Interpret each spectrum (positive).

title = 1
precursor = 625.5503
57.0410(0.050)
65.0119(0.054)
70.0660(0.381) "C4H8N+"
92.1133(0.256)
115.0871(1.000) "C5H11N2O+"
160.1982(0.060)
162.1022(0.075)
229.7662(0.057)
273.7301(0.074)
365.3160(0.386)
383.3278(0.235) "C22H43N2O3+"
551.2153(0.061)
//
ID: Ion C37H73N2O5+, likely [M+H]+ of C37H72N2O5; structure open. Likely class: Carboxylic acids and derivatives. Estimated probability 0.96. tR 1146 s.
Structure candidates for C37H72N2O5 [M+H]+, most likely first: Ornithine-containing lipid, CC(C)CCCCCCCCCCCC(=O)OC(CCCCCCCCCCCC(C)C)CC(=O)NC(CCCN)C(=O)O (0.19) | CCCCCCCCCCCCCCC(CC(=O)NC(CCCN)C(=O)O)OC(=O)CCCCCCCCCCCC(C)C (in silico) (0.05) | not listed (0.76)

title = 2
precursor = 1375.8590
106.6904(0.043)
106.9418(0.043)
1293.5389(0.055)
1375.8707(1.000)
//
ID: Best ion formula, uncertain: C74H128KO20+. Another ion of the same compound would help confirm this. tR 1123 s.

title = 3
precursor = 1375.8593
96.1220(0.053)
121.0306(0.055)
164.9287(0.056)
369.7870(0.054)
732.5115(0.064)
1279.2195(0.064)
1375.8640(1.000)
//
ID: Best ion formula, uncertain: C74H128KO20+. Another ion of the same compound would help confirm this. tR 1136 s.

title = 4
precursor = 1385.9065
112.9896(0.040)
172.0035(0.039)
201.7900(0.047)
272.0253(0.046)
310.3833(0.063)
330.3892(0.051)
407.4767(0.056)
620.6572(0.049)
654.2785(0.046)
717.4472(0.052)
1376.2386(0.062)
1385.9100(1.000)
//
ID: Best ion formula, uncertain: C76H130NaO20+. A better scan would help confirm this. tR 1273 s.

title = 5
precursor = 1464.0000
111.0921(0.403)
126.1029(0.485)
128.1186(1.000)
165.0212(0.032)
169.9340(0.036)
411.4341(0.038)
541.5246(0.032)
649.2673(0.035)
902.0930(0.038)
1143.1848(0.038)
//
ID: Low-mass fragments fit 128.1186 C6H14N3+, 126.1029 C6H12N3+, 111.0921 C6H11N2+. No confident formula. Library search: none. tR 1155 s.

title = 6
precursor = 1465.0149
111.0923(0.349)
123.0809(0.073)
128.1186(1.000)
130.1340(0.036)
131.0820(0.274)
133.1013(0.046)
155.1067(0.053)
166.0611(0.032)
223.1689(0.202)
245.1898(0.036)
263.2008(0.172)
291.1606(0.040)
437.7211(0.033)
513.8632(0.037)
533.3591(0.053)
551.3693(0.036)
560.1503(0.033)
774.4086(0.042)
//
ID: Low-mass fragments fit 131.0820 C5H11N2O2+, 128.1186 C6H14N3+, 123.0809 C8H11O+, 111.0923 C6H11N2+. No confident formula. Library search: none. tR 1135 s.

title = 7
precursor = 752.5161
57.0708(0.189) "C4H9+ from *C(C)(C)C"
73.0290(0.088) "C3H5O2+"
87.0448(0.187) "C4H7O2+"
89.0604(1.000) "C4H9O2+ from *CCOCCO"
121.0650(0.107) "C8H9O+"
131.0706(0.064) "C6H11O3+"
133.0860(0.696) "C6H13O3+ from *CCOCCOCCO"
147.0807(0.068) "C10H11O+"
153.1119(0.039)
165.0913(0.053) "C10H13O2+"
175.0963(0.049) "C8H15O4+"
177.1120(0.072) "C8H17O4+ from *CCOCCOCCOCCO"
191.1066(0.051) "C12H15O2+"
233.1899(0.204) "C16H25O+ from *CCOc1ccc(C(C)(C)CC(C)(C)C)cc1"
235.1328(0.051) "C14H19O3+"
239.0062(0.044)
277.2163(0.285) "C18H29O2+ from *CCOCCOc1ccc(C(C)(C)CC(C)(C)C)cc1"
548.7285(0.049)
//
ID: Likely CC(C)(C)CC(C)(C)c1ccc(OCCOCCOCCOCCOCCOCCOCCOCCOCCOCCOCCOCCO)cc1 (C38H70O13, [M+NH4]+). Likely class: Benzene and substituted derivatives. Estimated probability 0.74. tR 1074 s.
Structure candidates for C38H70O13 [M+NH4]+, most likely first: CC(C)(C)CC(C)(C)c1ccc(OCCOCCOCCOCCOCCOCCOCCOCCOCCOCCOCCOCCO)cc1 (0.74) | CCCCCCCCc1ccc(OCCOCCOCCOCCOCCOCCOCCOCCOCCOCCOCCOCCO)cc1 (0.04) | not listed (0.22)

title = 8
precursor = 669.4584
95.0498(0.526) "C6H7O+"
95.0862(0.627) "C7H11+"
97.0654(0.672) "C6H9O+"
99.0811(0.524) "C6H11O+"
107.0861(0.803) "C8H11+"
121.1016(0.463) "C9H13+"
123.0809(1.000) "C8H11O+"
133.1015(0.526) "C10H13+"
135.1169(0.507) "C10H15+"
145.1014(0.420) "C11H13+"
147.1169(0.533) "C11H15+"
149.1325(0.539) "C11H17+"
155.1070(0.847) "C9H15O2+"
161.1329(0.421) "C12H17+"
183.1382(0.752) "C11H19O2+"
191.1432(0.430) "C13H19O+"
223.1694(0.896) "C14H23O2+"
263.2007(0.779) "C17H27O2+"
//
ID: Tentatively MONENSIN SODIUM (monensin A is shown), CCC1(O)OC(C2CC(C)C(C3(CC)CCC(C4(C)CCC5(CC(O)C(C)C(C(C)C(OC)C(C)C(=O)O)O5)O4)O3)O2)C(C)CC1C or a related isomer (C37H64O10, [M+H]+). Estimated probability 0.57. tR 1308 s.
Structure candidates for C37H64O10 [M+H]+, most likely first: MONENSIN SODIUM (monensin A is shown), CCC1(O)OC(C2CC(C)C(C3(CC)CCC(C4(C)CCC5(CC(O)C(C)C(C(C)C(OC)C(C)C(=O)O)O5)O4)O3)O2)C(C)CC1C (0.14) | CCC1(C2OC(C3OC(O)(CO)C(C)CC3C)CC2C)CCC(C2(C)CCC3(CC(O)C(C)C(C(C)C(OC)C(C)C(C)=O)O3)O2)O1 (0.08) | CCC1(C2OC(C3OC(C)(CO)C(C)CC3C)CC2C)CCC(C2(C)CCC3(CC(O)C(C)C(C(C)C(OC)C(C)C(=O)O)O3)O2)O1 (0.04) | not listed (0.74)

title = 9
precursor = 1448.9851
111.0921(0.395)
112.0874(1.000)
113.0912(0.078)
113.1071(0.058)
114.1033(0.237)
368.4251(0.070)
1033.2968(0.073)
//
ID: Low-mass fragments fit 113.1071 C6H13N2+, 112.0874 C5H10N3+, 111.0921 C6H11N2+. No confident formula. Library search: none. tR 1128 s.

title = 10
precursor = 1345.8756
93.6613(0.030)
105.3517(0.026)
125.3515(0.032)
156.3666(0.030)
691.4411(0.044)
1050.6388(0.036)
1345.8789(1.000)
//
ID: The ion is C73H126NaO20+. A better scan would help confirm this. tR 1309 s.

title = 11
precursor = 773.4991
58.8943(0.063)
92.1120(0.246)
109.1016(1.000) "C8H13+"
121.1022(0.079) "C9H13+"
149.0965(0.151) "C10H13O+"
283.6848(0.079)
296.0337(0.085)
334.8377(0.093)
397.2881(0.080)
605.6287(0.094)
//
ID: Tentatively 19'-Hexanoyloxyfucoxanthin, CCCCCC(=O)OCC(C=C=C1C(C)(C)CC(OC(C)=O)CC1(C)O)=CC=CC(C)=CC=CC=C(C)C=CC=C(C)C(=O)CC12OC1(C)CC(O)CC2(C)C or a related isomer (C48H68O8, [M+H]+). Likely class: Prenol lipids. Estimated probability 0.51. tR 1072 s.
Structure candidates for C48H68O8 [M+H]+, most likely first: 19'-Hexanoyloxyfucoxanthin, CCCCCC(=O)OCC(C=C=C1C(C)(C)CC(OC(C)=O)CC1(C)O)=CC=CC(C)=CC=CC=C(C)C=CC=C(C)C(=O)CC12OC1(C)CC(O)CC2(C)C (0.35) | CCCCCC(=O)OCC(=CC=CC(C)=CC=CC=C(C)C=CC=C(C)C=C=C1C(C)(C)CC(OC(C)=O)CC1(C)O)C(=O)CC12OC1(C)CC(O)CC2(C)C (0.03) | not listed (0.62)

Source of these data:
Sample origin: Theonella swinhoei
MS platform: Q Exactive
Preparation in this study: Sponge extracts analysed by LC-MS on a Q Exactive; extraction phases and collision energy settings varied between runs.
Data set: Theonella swinhoei (white chemotype)
